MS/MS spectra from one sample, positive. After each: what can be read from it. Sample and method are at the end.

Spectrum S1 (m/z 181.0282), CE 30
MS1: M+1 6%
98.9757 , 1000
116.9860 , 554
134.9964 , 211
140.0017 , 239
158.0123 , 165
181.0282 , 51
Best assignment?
Reads as calcium adduct ion (CaC6H9N2O2+). Eluted at 1080 s.

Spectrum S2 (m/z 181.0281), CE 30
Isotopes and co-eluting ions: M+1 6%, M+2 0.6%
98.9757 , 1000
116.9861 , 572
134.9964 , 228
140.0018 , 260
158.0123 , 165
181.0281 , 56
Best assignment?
Reads as calcium adduct ion (CaC6H9N2O2+). Eluted at 1073 s.

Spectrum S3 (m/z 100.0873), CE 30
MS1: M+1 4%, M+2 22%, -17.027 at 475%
55.0549 , 32
56.0501 , 105 "C3H6N+ (CH4N2 lost)"
57.0454 , 45 "C2H5N2+ (C2H5N lost)"
83.0609 , 1000 "C4H7N2+ (NH3 lost)"
83.0860 , 40
100.0873 , 619 "C4H10N3+ precursor"
What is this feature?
C4H10N3+; most likely C4H9N3 as [M+H]+. No structure assigned. Eluted at 1073 s.

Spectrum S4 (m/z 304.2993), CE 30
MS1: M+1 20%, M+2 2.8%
58.0658 , 55 "C3H8N+"
91.0546 , 233 "C7H7+"
212.2369 , 278 "C14H30N+ (C7H8 lost)"
304.2994 , 1000 "C21H38N+ precursor"
Which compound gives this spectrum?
Tentatively Benzododecinium, CCCCCCCCCCCC[N+](C)(C)Cc1ccccc1 or a related isomer (C21H38N, [M]+). Eluted at 1081 s.
Chance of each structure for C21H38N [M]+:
Benzododecinium, CCCCCCCCCCCC[N+](C)(C)Cc1ccccc1 0.53
other 0.47

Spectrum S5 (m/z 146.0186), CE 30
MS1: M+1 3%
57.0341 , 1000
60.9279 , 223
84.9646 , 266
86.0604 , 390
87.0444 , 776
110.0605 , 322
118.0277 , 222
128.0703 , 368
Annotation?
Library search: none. Formula: undetermined. Eluted at 1082 s.

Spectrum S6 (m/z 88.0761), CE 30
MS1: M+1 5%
53.0392 , 24 "C4H5+ (H2O + NH3 lost)"
59.0498 , 102 "C3H7O+ (CH3N lost)"
70.0657 , 405 "C4H8N+ (H2O lost)"
71.0497 , 69 "C4H7O+ (NH3 lost)"
88.0761 , 1000 "C4H10NO+ precursor"
Which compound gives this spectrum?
C4H10NO+; most likely C4H9NO as [M+H]+. No structure assigned. Eluted at 1080 s.
Chance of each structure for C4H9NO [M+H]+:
3-aminobut-3-en-2-ol, C=C(N)C(C)O 0.12
1-aminobut-3-en-1-ol, C=CCC(N)O 0.04
2-methylazetidin-2-ol, CC1(O)CCN1 0.04
other 0.80

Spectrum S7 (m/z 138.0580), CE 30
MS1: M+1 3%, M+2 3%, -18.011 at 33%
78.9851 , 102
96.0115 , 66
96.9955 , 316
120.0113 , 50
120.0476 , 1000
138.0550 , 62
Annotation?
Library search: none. Formula: undetermined. Precursor loses H2O to 120.0476, C3H9N to 78.9851. Eluted at 1082 s.

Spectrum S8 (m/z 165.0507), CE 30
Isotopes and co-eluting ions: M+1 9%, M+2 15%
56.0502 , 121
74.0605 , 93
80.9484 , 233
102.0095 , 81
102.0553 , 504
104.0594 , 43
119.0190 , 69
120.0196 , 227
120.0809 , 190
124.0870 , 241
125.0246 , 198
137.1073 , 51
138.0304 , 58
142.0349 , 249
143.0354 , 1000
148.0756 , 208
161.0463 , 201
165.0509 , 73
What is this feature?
Reads as magnesium adduct ion (MgC6H9N2O2+). A better scan would help confirm this. Eluted at 1072 s.

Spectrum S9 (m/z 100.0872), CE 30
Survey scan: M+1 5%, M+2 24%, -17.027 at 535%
56.0501 , 113 "C3H6N+ (CH4N2 lost)"
57.0453 , 41 "C2H5N2+ (C2H5N lost)"
83.0609 , 1000 "C4H7N2+ (NH3 lost)"
83.0860 , 54
100.0872 , 627 "C4H10N3+ precursor"
Which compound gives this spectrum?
C4H10N3+; most likely C4H9N3 as [M+H]+. No structure assigned. Eluted at 1078 s.

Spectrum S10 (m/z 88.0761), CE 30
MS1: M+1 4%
53.0392 , 33 "C4H5+ (H2O + NH3 lost)"
59.0498 , 121 "C3H7O+ (CH3N lost)"
70.0657 , 503 "C4H8N+ (H2O lost)"
71.0497 , 77 "C4H7O+ (NH3 lost)"
88.0762 , 1000 "C4H10NO+ precursor"
What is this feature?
C4H10NO+; most likely C4H9NO as [M+H]+. No structure assigned. Eluted at 1076 s.
Chance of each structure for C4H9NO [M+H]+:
3-aminobut-3-en-2-ol, C=C(N)C(C)O 0.12
1-aminobut-3-en-1-ol, C=CCC(N)O 0.04
2-methylazetidin-2-ol, CC1(O)CCN1 0.04
other 0.80

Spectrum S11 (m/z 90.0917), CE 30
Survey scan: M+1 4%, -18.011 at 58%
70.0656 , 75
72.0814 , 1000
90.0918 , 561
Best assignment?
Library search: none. Formula: undetermined. Precursor loses H2O to 72.0814. Eluted at 1073 s.

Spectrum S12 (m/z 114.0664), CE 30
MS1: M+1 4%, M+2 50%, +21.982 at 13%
53.9230 , 6
68.0501 , 9
70.0656 , 11
72.0450 , 14 "C3H6NO+ (CH2N2 lost)"
72.0813 , 8
76.8985 , 6
77.9056 , 7
79.0547 , 10
86.0717 , 130 "C3H8N3+ (CO lost)"
96.0813 , 11
97.0762 , 8
104.0820 , 15
114.0664 , 1000 "C4H8N3O+ precursor"
Identity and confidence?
Tentatively Creatinine, CN1CC(=O)NC1=N or a related isomer (C4H7N3O, [M+H]+). Likely class: Carboxylic acids and derivatives. Eluted at 1074 s.
Chance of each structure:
Creatinine, CN1CC(=O)NC1=N as [M+H]+ 0.38
Creatine, CN(CC(=O)O)C(=N)N as [M+H-H2O]+ 0.07
other 0.55

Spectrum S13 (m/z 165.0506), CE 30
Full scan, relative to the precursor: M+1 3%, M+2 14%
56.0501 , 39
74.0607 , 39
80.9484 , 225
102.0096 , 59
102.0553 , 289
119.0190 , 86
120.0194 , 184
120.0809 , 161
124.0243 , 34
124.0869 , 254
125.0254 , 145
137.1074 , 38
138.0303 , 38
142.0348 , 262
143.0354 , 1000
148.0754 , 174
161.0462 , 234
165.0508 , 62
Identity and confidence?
Reads as magnesium adduct ion (MgC6H9N2O2+). A better scan would help confirm this. Eluted at 1079 s.

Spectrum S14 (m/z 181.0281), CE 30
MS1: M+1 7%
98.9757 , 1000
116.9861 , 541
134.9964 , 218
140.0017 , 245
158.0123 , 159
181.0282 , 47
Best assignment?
Reads as calcium adduct ion (CaC6H9N2O2+). Eluted at 1077 s.

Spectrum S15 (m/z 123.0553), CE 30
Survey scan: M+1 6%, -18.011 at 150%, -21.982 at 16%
80.0500 , 152 "C5H6N+ (HNCO lost)"
96.0448 , 46 "C5H6NO+ (HCN lost)"
106.0291 , 14 "C6H4NO+ (NH3 lost)"
123.0554 , 1000 "C6H7N2O+ precursor"
Annotation?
[M+H]+ of C6H6N2O, probably Nicotinamide, NC(=O)c1cccnc1. Eluted at 1075 s.
Chance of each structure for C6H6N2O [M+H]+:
Nicotinamide, NC(=O)c1cccnc1 0.73
other 0.27

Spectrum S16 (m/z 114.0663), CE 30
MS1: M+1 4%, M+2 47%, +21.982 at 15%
57.0306 , 6
68.0500 , 9
69.0705 , 12
72.0450 , 18 "C3H6NO+ (CH2N2 lost)"
79.0546 , 9
86.0604 , 22
86.0717 , 129 "C3H8N3+ (CO lost)"
90.0285 , 7
96.0811 , 7
97.0764 , 18
104.0821 , 10
114.0664 , 1000 "C4H8N3O+ precursor"
Identity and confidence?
Tentatively Creatinine, CN1CC(=O)NC1=N or a related isomer (C4H7N3O, [M+H]+). Eluted at 1078 s.
Chance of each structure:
Creatinine, CN1CC(=O)NC1=N as [M+H]+ 0.37
Creatine, CN(CC(=O)O)C(=N)N as [M+H-H2O]+ 0.07
other 0.56

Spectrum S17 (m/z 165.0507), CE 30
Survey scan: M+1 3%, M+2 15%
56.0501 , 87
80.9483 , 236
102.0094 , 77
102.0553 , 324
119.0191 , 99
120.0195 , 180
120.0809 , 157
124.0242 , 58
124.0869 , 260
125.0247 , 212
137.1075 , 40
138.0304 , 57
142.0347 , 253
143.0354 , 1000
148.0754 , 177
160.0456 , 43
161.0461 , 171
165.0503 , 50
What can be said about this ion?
Reads as magnesium adduct ion (MgC6H9N2O2+). A better scan would help confirm this. Eluted at 1076 s.

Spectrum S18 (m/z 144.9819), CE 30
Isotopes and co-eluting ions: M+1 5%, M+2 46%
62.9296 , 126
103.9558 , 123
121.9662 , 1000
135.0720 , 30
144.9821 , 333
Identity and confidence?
Likely inorganic or metal-containing ion. Eluted at 1079 s.

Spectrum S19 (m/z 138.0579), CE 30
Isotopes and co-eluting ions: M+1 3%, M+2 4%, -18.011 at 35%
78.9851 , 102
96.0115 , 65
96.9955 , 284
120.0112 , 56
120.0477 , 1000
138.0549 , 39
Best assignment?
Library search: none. Formula candidates: C4H12NO2S+ (score 0.80, explains 63%). Top candidate: [M+H]+ of C4H11NO2S. If C4H12NO2S+: fragments: 120.0477 C4H10NOS+, 96.0115 CH6NO2S+, 78.9851 CH3O2S+. Precursor loses H2O to 120.0477, C3H9N to 78.9851. Eluted at 1075 s.

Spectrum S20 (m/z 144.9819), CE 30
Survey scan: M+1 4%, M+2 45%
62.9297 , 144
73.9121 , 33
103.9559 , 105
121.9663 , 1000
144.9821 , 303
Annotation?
Likely inorganic or metal-containing ion. Eluted at 1075 s.

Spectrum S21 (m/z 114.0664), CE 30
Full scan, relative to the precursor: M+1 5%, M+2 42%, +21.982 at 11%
59.9039 , 6
72.0450 , 11 "C3H6NO+ (CH2N2 lost)"
73.9454 , 7
79.0546 , 9
82.8954 , 7
83.0864 , 9
85.8807 , 8
86.0717 , 128 "C3H8N3+ (CO lost)"
97.0762 , 8
102.8524 , 6
104.0820 , 11
105.9471 , 7
114.0664 , 1000 "C4H8N3O+ precursor"
What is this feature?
Tentatively Creatinine, CN1CC(=O)NC1=N or a related isomer (C4H7N3O, [M+H]+). Eluted at 1081 s.
Chance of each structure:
Creatinine, CN1CC(=O)NC1=N as [M+H]+ 0.37
Creatine, CN(CC(=O)O)C(=N)N as [M+H-H2O]+ 0.07
other 0.56

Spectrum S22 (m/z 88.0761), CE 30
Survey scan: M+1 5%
53.0393 , 33 "C4H5+ (H2O + NH3 lost)"
58.0658 , 16
59.0498 , 94 "C3H7O+ (CH3N lost)"
70.0657 , 510 "C4H8N+ (H2O lost)"
71.0497 , 73 "C4H7O+ (NH3 lost)"
88.0762 , 1000 "C4H10NO+ precursor"
Best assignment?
C4H10NO+; most likely C4H9NO as [M+H]+. No structure assigned. Eluted at 1072 s.
Chance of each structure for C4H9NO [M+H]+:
3-aminobut-3-en-2-ol, C=C(N)C(C)O 0.12
1-aminobut-3-en-1-ol, C=CCC(N)O 0.04
2-methylazetidin-2-ol, CC1(O)CCN1 0.04
other 0.80

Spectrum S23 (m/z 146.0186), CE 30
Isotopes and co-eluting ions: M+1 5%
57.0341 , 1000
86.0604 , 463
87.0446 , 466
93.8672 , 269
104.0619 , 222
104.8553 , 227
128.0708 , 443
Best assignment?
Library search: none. Formula: undetermined. Eluted at 1075 s.

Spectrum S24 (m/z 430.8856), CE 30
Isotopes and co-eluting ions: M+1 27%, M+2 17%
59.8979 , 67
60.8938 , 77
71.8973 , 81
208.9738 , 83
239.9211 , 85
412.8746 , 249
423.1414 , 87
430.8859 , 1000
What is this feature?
Likely inorganic or metal-containing ion. Eluted at 1073 s.

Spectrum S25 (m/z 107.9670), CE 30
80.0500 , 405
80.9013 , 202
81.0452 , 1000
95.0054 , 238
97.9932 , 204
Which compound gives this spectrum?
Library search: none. Formula: undetermined. Eluted at 1080 s.

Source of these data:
Sample origin: Mus musculus
MS platform: Thermo Q Exactive HF-X Orbitrap
This injection: treatment: fed (control); material: Liver; extract: acetonitrile/methanol/water 4/4/2; method: HILIC positive mode; genotype: wild type
Dataset: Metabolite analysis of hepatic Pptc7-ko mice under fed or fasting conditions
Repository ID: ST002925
